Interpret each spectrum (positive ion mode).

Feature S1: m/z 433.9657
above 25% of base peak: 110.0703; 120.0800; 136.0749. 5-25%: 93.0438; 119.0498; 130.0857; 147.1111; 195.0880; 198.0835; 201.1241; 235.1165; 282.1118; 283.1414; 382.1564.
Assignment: Low-mass fragments fit 147.1111 C6H15N2O2+. Retention time: 245 s.

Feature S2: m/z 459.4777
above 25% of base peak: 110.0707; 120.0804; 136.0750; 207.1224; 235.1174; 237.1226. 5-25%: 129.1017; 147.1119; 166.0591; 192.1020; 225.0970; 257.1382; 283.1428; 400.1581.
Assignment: Unassigned. Retention time: 248 s.

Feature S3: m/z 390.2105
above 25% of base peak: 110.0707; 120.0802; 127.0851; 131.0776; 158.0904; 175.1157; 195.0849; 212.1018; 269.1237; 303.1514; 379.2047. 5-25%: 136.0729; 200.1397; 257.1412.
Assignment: Unknown. Retention time: 249 s.

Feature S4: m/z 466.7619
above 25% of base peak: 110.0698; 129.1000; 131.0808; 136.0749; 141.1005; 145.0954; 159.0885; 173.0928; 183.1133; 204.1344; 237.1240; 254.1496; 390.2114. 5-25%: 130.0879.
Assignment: Low-mass fragments fit 145.0954 C6H13N2O2+. Retention time: 249 s.

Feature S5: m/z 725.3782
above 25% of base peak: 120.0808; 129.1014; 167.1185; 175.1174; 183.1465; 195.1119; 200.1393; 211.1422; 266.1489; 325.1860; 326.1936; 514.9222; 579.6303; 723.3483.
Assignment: Low-mass fragments fit 167.1185 C9H15N2O+. Retention time: 263 s.

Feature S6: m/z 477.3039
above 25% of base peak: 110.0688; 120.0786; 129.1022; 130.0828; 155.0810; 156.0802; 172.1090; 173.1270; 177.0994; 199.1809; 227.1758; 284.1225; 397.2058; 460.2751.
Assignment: Mass differences fit NH3 to 460.2751. Retention time: 263 s.

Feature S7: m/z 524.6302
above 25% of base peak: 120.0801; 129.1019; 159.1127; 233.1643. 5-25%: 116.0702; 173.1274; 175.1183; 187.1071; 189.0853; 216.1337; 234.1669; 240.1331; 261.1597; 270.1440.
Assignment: Low-mass fragments fit 116.0702 C5H10NO2+. Retention time: 266 s.

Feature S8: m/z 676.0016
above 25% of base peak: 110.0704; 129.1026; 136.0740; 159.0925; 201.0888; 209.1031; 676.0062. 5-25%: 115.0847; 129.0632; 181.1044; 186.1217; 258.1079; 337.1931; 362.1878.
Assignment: Low-mass fragments fit 115.0847 C5H11N2O+. Retention time: 268 s.

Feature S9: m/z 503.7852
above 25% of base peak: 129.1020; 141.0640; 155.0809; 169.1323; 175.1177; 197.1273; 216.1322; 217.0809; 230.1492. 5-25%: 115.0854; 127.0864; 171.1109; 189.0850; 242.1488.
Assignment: Low-mass fragments fit 115.0854 C5H11N2O+. Retention time: 280 s.

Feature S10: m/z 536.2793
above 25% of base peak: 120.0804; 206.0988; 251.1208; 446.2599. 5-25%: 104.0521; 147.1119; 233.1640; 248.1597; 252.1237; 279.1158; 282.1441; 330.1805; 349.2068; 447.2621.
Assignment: Unassigned. Retention time: 281 s.

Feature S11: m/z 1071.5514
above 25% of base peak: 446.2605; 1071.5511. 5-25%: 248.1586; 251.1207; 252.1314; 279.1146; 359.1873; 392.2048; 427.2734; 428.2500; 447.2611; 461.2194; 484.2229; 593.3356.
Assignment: Best ion formula, uncertain: C51H79N10O13S+. (p = 0.55). Retention time: 284 s.
Candidates for C51H78N10O13S [M+H]+, with the chance of each: CSCCC(N)C(=O)NC(Cc1ccccc1)C(=O)NC(CC(C)C)C(=O)NC(CO)C(=O)NC(Cc1ccccc1)C(=O)N1CCCC1C(=O)NC(C(=O)NC(C(=O)NC(CCCCN)C(=O)O)C(C)O)C(C)O 21%; other 79%

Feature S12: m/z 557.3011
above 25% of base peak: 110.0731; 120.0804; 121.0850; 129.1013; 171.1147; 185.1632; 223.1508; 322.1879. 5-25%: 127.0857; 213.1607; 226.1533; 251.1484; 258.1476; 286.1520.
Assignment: No annotation. Retention time: 289 s.

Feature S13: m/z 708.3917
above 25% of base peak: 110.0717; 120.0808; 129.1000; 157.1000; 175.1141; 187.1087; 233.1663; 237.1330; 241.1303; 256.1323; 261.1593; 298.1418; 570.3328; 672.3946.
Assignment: No annotation. Retention time: 292 s.

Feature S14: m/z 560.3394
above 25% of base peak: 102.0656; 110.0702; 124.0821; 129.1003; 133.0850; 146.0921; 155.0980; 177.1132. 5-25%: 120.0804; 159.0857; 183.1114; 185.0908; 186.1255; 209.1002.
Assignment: Not annotated. Retention time: 297 s.

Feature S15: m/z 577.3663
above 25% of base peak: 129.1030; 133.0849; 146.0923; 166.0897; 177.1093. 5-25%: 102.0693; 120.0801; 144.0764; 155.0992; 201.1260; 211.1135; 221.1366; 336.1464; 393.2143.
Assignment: No confident match or formula. Retention time: 297 s.

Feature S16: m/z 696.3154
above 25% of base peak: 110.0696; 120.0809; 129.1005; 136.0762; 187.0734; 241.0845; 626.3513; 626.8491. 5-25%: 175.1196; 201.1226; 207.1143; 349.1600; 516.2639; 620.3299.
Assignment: No annotation. Retention time: 302 s.

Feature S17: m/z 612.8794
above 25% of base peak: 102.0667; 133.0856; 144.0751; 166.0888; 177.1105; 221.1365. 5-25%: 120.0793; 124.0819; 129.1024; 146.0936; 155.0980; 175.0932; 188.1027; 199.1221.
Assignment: Low-mass fragments fit 144.0751 C5H10N3O2+. Retention time: 303 s.

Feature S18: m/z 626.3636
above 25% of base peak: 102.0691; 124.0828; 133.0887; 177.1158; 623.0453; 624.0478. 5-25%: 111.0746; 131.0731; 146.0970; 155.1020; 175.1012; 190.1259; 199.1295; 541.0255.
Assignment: Best ion formula, uncertain: C34H49N4O7+. What was isolated is the M+1 isotope of that ion. Retention time: 305 s.

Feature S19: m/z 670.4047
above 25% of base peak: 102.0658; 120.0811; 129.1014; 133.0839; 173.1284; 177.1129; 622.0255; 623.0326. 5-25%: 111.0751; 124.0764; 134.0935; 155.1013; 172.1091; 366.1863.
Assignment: Low-mass fragments fit 124.0764 C7H10NO+. Retention time: 313 s.

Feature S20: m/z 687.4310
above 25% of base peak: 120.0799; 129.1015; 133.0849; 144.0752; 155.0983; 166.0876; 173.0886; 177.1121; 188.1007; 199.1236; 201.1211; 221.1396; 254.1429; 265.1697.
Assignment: Unassigned. Retention time: 313 s.

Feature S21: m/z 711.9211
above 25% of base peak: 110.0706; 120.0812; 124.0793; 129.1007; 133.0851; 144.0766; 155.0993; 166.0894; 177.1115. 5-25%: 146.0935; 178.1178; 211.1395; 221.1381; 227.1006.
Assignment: Unknown. Retention time: 315 s.

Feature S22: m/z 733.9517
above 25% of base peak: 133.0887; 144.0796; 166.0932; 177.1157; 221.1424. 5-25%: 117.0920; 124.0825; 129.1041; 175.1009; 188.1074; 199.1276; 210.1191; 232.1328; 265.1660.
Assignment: Low-mass fragments fit 117.0920 C6H13O2+. Retention time: 317 s.

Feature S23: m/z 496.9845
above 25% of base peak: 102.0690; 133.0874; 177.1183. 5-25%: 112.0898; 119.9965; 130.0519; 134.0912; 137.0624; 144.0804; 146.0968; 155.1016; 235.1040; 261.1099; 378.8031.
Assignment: Low-mass fragments fit 144.0804 C10H10N+. Retention time: 321 s.

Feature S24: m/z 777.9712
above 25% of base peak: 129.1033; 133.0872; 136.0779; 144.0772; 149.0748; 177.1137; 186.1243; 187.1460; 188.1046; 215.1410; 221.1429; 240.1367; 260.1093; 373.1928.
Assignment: Unknown. Retention time: 322 s.

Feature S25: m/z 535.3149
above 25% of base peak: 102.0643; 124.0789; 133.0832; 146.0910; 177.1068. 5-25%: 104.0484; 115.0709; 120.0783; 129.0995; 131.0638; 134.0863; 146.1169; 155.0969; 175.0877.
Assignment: Low-mass fragments fit 102.0643 C3H8N3O+. Retention time: 327 s.

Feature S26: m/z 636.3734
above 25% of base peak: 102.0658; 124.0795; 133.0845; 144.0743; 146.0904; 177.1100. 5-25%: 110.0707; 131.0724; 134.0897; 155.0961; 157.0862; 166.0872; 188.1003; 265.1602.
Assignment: Low-mass fragments fit 146.0904 C5H12N3O2+. Retention time: 338 s.

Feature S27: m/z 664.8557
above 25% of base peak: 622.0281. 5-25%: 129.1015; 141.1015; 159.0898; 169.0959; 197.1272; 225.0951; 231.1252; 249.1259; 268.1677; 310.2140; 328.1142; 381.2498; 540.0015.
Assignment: Unknown. Retention time: 345 s.

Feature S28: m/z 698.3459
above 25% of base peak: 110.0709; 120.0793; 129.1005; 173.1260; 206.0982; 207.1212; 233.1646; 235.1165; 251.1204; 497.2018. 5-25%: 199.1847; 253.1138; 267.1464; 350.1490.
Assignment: Unknown. Retention time: 353 s.

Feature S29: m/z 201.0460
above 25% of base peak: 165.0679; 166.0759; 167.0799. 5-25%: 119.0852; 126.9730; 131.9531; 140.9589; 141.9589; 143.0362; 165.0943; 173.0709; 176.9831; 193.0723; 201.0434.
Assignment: Likely formula C13H9Cl ([M+H]+, ion C13H10Cl+). (p = 0.71). Retention time: 354 s.
Peaks: m/z 165.0679 C13H9+ loss of HCl
Candidates for C13H11ClO [M+H-H2O]+, with the chance of each: 4-Chlorobenzhydrol, OC(c1ccccc1)c1ccc(Cl)cc1 19%; other 81%

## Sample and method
Species: Homo sapiens
Instrument: maXis
Method: aqueous extract, maXis
Material: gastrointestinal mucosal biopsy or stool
Study: Human dataset
Tags: Human, Gastrointestinal tract
